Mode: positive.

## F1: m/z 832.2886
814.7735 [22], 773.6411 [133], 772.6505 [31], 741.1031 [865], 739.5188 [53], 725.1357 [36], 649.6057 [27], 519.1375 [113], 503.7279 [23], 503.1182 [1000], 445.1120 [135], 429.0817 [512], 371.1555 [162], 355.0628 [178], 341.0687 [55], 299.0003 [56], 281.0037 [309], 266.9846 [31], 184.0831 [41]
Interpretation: Likely siloxane background ion. A better scan would help confirm this. Confidence 0.93. Observed at 57.9 min.

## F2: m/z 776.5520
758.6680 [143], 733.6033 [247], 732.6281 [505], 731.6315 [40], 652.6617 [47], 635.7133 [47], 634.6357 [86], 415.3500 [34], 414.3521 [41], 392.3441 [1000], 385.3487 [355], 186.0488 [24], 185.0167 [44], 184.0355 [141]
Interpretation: The ion is C45H79NO7P+. A better scan would help confirm this. Observed at 58.2 min.

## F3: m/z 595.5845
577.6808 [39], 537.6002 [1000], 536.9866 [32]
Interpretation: Likely inorganic or metal-containing ion. Confidence 0.65. Observed at 57.4 min.

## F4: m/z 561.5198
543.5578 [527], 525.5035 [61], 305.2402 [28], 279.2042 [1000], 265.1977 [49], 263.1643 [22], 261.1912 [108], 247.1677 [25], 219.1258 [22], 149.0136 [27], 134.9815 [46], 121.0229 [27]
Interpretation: Ion formula probably C37H69O3+. A better scan would help confirm this. Much of the strong signal is not assigned to this ion. Observed at 57.8 min.

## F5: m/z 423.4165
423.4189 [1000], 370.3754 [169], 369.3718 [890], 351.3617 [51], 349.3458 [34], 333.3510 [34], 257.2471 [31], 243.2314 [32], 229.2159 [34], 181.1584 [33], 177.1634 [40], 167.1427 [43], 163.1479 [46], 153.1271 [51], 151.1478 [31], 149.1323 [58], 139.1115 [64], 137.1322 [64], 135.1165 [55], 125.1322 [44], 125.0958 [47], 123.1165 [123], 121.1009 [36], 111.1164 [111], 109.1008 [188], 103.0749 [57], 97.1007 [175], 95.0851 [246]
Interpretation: Ranked ion formulas (unconfirmed): C28H55O2+ (score 0.87, explains 93%). Top candidate: [M+H]+ of C28H54O2. If C28H55O2+: peaks explained: 369.3718 C24H49O2+, 351.3617 C24H47O+, 177.1634 C13H21+, 167.1427 C11H19O+, 163.1479 C12H19+, 153.1271 C10H17O+, 149.1323 C11H17+, 139.1115 C9H15O+, 137.1322 C10H17+, 135.1165 C10H15+, 125.1322 C9H17+, 125.0958 C8H13O+, 123.1165 C9H15+, 121.1009 C9H13+, 111.1164 C8H15+, 109.1008 C8H13+, 103.0749 C5H11O2+, 97.1007 C7H13+, 95.0851 C7H11+. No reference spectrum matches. Observed at 58.1 min.

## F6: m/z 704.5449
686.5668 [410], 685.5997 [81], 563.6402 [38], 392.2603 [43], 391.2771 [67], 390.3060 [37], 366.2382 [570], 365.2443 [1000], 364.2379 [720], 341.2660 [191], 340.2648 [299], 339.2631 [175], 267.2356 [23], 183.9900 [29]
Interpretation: Ion formula probably C39H77NO7P+. The selected precursor is its M+2 isotope peak. Confidence 0.63. Observed at 57.7 min.

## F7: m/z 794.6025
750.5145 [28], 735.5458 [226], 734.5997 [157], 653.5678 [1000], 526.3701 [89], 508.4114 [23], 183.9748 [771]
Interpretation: Ion formula probably C46H85NO7P+. A better scan would help confirm this. Observed at 57.8 min.

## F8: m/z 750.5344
707.4969 [400] (C39H73NaO7P+ (loss of C2H5N)), 627.5308 [68] (C39H72NaO4+ (loss of C2H6NO3P)), 609.5198 [264] (C39H70NaO3+ (loss of C2H8NO4P)), 587.5385 [194] (C39H71O3+ (loss of C2H7NNaO4P)), 443.2515 [108] (C21H41NaO6P+), 441.2365 [350] (C21H39NaO6P+), 412.2576 [64] (C20H40NNaO4P+), 305.2831 [163] (C21H37O+), 265.2519 [56] (C18H33O+), 187.0805 [79], 186.0773 [381], 185.0766 [410], 184.0728 [1000], 176.9919 [70] (C3H7NaO5P+), 164.0079 [854] (C2H8NNaO4P+), 149.1320 [53] (C11H17+), 145.9974 [119] (C2H6NNaO3P+), 135.1164 [117] (C10H15+), 133.1008 [59] (C10H13+), 121.1008 [133] (C9H13+), 120.9657 [758], 119.0852 [50] (C9H11+), 109.1008 [123] (C8H13+), 107.0851 [65] (C8H11+), 97.1006 [66] (C7H13+), 97.0642 [61] (C6H9O+), 95.0850 [189] (C7H11+), 93.0694 [68] (C7H9+)
Interpretation: Ion formula probably C41H78NNaO7P+. Class: Glycerophospholipids. A better scan would help confirm this. Confidence 0.87. Observed at 58.1 min.

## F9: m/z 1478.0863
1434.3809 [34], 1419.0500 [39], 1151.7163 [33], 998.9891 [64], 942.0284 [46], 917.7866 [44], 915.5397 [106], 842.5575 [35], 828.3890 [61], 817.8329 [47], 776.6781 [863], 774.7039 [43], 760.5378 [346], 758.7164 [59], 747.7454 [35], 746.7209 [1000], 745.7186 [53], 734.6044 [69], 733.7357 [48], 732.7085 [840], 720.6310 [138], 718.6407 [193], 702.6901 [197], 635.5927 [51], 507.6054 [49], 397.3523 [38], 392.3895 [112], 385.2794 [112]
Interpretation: Ion formula probably C82H156N2NaO14P2+. Another ion of the same compound would help confirm this. Much of the strong signal is not assigned to this ion. Observed at 57.8 min.

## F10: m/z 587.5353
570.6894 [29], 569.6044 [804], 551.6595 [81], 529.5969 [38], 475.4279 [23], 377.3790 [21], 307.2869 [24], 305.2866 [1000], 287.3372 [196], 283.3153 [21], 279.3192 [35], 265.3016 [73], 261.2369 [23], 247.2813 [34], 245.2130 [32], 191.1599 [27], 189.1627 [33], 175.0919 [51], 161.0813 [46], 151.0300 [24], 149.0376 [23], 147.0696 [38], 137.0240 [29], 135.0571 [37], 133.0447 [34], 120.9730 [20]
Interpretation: Ion formula probably C39H71O3+. A better scan would help confirm this. Observed at 58.2 min.

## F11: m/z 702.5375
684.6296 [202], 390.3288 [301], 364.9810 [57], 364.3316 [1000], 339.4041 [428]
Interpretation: C39H77NO7P+; most likely C39H76NO7P as [M+H]+. No structure assigned. Class: Glycerophospholipids. A better scan would help confirm this. Confidence 0.92. Observed at 57.6 min.

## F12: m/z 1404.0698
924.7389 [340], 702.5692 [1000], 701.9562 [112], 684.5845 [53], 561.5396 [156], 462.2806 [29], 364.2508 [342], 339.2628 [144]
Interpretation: Ion formula probably C78H153N2O14P2+. Another ion of the same compound would help confirm this. Much of the strong signal is not assigned to this ion. Observed at 57.8 min.

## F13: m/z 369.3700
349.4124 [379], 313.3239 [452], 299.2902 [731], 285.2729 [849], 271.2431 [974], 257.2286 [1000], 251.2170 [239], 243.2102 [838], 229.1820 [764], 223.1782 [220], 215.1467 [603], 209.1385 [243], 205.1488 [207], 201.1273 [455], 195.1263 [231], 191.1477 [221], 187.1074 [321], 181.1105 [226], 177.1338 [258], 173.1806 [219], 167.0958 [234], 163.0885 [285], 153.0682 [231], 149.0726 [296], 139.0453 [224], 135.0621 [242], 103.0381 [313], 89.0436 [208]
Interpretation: Ion formula probably C24H49O2+. A better scan would help confirm this. Much of the strong signal is not assigned to this ion. Observed at 58.1 min.

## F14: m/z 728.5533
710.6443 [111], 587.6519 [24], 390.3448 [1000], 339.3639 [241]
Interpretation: Ion formula probably C41H79NO7P+. A better scan would help confirm this. Observed at 57.9 min.

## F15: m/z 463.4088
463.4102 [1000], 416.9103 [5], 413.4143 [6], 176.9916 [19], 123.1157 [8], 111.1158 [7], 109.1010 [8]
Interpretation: Ion formula probably C28H56NaO3+. Another ion of the same compound would help confirm this. Observed at 58.2 min.

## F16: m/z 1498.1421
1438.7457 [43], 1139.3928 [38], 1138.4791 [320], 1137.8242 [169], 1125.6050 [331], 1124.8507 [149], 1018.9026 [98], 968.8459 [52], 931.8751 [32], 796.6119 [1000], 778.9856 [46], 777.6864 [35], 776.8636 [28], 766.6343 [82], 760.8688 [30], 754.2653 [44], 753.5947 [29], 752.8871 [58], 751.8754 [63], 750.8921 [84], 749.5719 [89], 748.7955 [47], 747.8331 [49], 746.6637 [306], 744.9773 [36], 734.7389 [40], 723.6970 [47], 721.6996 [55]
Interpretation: Ion formula probably C82H164NO17P2+. The selected precursor is its M+1 isotope peak. Observed at 57.7 min.

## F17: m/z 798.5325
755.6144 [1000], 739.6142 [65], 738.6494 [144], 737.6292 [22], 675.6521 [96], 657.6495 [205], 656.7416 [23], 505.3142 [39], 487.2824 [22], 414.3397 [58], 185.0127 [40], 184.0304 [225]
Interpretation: The ion is C45H78NNaO7P+. A better scan would help confirm this. Much of the strong signal is not assigned to this ion. Observed at 58.0 min.

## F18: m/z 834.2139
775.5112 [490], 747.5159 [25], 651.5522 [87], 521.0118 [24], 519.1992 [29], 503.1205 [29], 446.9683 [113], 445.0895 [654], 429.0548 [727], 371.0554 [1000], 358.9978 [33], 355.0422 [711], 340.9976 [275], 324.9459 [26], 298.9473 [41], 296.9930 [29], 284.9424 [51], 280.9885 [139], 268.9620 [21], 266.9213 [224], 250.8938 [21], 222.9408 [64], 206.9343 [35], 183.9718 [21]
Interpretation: Likely siloxane background ion. A better scan would help confirm this. Confidence 0.93. Observed at 57.7 min.

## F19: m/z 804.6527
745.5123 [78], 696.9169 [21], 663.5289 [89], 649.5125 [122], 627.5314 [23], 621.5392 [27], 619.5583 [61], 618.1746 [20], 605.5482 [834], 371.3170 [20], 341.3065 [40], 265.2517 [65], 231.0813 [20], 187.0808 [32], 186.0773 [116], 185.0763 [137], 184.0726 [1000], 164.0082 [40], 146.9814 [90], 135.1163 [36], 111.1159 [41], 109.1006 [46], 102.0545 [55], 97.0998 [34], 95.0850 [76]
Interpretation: Small ions: 102.0545 C4H8NO2+, 95.0850 C7H11+. Formula: undetermined. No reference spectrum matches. Observed at 57.7 min.

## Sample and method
Organism: Homo sapiens
MS platform: LTQ Orbitrap Velos
Method: lipidomics, positive mode
Material: Calu-3 2B4 cells
Time: 7 hours
Treatment: MERS-CoV delta4b mutant infection
Dataset: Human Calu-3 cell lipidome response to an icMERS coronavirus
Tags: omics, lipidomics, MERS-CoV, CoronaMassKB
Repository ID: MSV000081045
